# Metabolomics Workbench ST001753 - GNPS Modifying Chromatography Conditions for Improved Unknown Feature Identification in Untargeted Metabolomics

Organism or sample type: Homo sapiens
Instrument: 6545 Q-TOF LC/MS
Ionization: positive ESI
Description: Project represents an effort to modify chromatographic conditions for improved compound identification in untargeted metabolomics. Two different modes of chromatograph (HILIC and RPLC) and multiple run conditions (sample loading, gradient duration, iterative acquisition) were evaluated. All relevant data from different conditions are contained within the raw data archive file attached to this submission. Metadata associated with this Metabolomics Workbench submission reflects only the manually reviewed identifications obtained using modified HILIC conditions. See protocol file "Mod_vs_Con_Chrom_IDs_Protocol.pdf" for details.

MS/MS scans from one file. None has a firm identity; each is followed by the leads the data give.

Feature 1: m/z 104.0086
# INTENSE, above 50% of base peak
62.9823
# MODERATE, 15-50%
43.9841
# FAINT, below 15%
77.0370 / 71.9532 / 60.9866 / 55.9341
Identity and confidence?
Reads as inorganic or metal-containing ion.

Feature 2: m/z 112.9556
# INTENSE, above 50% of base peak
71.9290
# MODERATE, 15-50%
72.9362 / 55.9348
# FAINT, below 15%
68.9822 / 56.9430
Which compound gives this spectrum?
Reads as inorganic or metal-containing ion.

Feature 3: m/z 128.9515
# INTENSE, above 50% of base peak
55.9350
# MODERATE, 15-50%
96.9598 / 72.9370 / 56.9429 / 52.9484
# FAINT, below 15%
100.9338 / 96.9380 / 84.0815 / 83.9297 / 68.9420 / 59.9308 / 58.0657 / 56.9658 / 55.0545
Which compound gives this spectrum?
Reads as inorganic or metal-containing ion.

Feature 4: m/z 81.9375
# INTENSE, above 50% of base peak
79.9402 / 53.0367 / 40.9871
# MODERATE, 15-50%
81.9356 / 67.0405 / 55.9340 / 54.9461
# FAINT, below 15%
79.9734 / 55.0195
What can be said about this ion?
Reads as inorganic or metal-containing ion.

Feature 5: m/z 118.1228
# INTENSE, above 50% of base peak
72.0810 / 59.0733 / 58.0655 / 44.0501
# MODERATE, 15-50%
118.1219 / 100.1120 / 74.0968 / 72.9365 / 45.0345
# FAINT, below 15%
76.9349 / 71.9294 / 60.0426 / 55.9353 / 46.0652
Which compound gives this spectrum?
[M+H]+ of C6H15NO, probably N,N-Diethylethanolamine, CCN(CC)CCO. Class: Organonitrogen compounds.
Possible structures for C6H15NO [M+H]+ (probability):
  80% N,N-Diethylethanolamine, CCN(CC)CCO
  20% other
Assigned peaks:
  44.0501 C2H6N+
  46.0652 C2H8N+
  58.0655 C3H8N+
  72.0810 C4H10N+
  74.0968 C4H12N+
  100.1120 C6H14N+
  118.1219 precursor

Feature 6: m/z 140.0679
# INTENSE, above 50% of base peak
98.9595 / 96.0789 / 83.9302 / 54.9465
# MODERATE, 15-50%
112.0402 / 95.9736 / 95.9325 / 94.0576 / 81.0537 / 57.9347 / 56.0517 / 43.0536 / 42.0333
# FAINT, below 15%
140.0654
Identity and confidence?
Reads as inorganic or metal-containing ion.

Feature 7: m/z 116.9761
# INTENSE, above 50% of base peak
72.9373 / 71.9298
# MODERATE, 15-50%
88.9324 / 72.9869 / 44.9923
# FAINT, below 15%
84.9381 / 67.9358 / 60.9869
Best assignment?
Reads as inorganic or metal-containing ion.

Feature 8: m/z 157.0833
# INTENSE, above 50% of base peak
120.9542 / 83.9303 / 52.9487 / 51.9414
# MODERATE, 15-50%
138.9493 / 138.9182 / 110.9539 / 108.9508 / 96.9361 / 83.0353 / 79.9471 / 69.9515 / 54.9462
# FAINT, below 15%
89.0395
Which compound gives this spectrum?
Reads as inorganic or metal-containing ion.

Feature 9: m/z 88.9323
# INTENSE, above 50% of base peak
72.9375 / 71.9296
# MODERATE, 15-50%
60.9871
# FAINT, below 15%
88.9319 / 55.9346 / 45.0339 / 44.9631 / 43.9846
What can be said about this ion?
Reads as inorganic or metal-containing ion.

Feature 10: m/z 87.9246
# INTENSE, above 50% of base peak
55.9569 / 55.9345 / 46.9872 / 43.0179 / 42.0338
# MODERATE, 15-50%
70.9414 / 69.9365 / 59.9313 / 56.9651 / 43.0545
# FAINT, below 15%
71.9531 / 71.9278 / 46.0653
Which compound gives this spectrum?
Reads as inorganic or metal-containing ion.

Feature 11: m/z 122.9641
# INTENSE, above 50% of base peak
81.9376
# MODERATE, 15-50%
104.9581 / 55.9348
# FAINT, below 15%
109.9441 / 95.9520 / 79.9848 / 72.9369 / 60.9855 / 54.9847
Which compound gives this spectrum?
Reads as inorganic or metal-containing ion.

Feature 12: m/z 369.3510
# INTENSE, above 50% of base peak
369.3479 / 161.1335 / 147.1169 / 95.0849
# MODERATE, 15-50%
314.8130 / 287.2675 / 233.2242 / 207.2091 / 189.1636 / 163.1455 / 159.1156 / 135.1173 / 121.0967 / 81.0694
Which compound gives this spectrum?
Small ions: 147.1169 C11H15+, 135.1173 C10H15+, 121.0967 C4H13N2O2+, 95.0849 C7H11+, 81.0694 C6H9+.

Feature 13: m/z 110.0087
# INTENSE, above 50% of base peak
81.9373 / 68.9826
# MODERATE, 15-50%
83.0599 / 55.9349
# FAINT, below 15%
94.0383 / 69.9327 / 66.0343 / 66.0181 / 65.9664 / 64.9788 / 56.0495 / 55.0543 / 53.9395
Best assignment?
Reads as inorganic or metal-containing ion.

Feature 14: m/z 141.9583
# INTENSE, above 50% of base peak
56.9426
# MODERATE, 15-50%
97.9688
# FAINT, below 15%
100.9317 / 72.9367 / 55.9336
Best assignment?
Reads as inorganic or metal-containing ion.

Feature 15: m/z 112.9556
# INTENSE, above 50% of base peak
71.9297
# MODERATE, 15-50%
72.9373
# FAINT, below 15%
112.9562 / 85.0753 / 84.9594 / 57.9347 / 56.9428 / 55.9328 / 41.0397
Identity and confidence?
Reads as inorganic or metal-containing ion.

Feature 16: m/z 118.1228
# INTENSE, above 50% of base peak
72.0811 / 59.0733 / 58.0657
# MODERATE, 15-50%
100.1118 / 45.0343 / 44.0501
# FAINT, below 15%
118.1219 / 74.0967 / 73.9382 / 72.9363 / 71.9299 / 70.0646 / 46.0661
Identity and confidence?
[M+H]+ of C6H15NO, probably N,N-Diethylethanolamine, CCN(CC)CCO. Class: Organonitrogen compounds.
Possible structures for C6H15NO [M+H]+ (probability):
  80% N,N-Diethylethanolamine, CCN(CC)CCO
  20% other
Assigned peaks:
  44.0501 C2H6N+
  45.0343 C2H5O+
  46.0661 C2H8N+
  58.0657 C3H8N+
  70.0646 C4H8N+
  72.0811 C4H10N+
  74.0967 C4H12N+
  100.1118 C6H14N+
  118.1219 precursor

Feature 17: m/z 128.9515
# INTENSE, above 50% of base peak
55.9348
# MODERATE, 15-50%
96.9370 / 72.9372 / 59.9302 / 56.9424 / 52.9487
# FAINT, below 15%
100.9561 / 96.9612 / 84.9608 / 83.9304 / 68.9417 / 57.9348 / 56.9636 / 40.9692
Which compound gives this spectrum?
Reads as inorganic or metal-containing ion.

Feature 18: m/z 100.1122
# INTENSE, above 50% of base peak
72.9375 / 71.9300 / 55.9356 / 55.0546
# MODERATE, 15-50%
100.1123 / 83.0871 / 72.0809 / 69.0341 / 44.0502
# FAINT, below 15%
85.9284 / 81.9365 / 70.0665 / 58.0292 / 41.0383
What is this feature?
Likely formula C6H13N ([M+H]+, ion C6H14N+).

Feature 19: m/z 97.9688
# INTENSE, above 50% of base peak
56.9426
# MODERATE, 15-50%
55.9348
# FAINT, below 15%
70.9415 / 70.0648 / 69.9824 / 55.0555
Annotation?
Reads as inorganic or metal-containing ion.

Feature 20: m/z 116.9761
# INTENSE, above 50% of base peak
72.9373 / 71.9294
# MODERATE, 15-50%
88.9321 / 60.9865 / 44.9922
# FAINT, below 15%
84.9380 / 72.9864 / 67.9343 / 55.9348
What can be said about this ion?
Reads as inorganic or metal-containing ion.

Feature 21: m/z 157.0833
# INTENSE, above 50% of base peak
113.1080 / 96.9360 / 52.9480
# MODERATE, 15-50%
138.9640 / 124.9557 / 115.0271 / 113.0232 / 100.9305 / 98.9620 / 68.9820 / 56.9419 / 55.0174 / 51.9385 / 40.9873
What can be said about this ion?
No annotation.

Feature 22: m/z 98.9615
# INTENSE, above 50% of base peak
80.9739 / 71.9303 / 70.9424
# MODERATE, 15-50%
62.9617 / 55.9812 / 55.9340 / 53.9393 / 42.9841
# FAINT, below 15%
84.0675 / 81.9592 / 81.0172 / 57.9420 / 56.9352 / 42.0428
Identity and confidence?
Reads as inorganic or metal-containing ion.

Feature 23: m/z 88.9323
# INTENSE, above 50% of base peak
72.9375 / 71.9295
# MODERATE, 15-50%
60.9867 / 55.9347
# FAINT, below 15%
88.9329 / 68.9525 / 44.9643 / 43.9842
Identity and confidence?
Reads as inorganic or metal-containing ion.

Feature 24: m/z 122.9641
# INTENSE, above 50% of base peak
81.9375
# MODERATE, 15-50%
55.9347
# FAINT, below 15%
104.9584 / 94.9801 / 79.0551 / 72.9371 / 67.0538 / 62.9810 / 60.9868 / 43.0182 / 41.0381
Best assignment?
Reads as inorganic or metal-containing ion.

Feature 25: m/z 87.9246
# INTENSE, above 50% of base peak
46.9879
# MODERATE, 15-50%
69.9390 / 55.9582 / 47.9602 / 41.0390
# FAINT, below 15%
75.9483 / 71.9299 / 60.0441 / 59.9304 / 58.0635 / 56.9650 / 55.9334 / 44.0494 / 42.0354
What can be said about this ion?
Unassigned.

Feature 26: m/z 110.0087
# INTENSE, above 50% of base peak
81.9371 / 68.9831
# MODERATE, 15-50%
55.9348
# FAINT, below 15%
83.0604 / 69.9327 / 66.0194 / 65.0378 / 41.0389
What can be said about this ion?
Reads as inorganic or metal-containing ion.

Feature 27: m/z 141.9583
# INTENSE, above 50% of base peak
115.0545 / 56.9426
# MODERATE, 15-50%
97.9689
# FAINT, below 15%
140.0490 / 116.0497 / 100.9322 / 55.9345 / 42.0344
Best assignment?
Reads as inorganic or metal-containing ion.

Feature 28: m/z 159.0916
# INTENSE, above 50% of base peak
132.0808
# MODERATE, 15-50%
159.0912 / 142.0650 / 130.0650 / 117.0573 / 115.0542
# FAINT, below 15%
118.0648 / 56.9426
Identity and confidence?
Likely formula C10H10N2 ([M+H]+, ion C10H11N2+).
Possible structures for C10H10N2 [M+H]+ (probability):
  15% 1,2,3,4-tetrahydropyrrolo[2,3-b]indole, c1ccc2c3c([nH]c2c1)NCC3
  85% other
Assigned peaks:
  115.0542 C9H7+
  117.0573 C8H7N+•
  130.0650 C9H8N+
  132.0808 C9H10N+
  142.0650 C10H8N+
  159.0912 precursor

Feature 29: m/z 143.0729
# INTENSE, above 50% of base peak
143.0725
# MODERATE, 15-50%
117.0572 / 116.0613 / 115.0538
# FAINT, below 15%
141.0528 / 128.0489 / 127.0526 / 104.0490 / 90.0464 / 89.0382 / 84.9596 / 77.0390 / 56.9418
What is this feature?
Mass differences fit HCN to 116.0613. Small ions: 128.0489 C9H6N+, 115.0538 C9H7+, 89.0382 C7H5+.
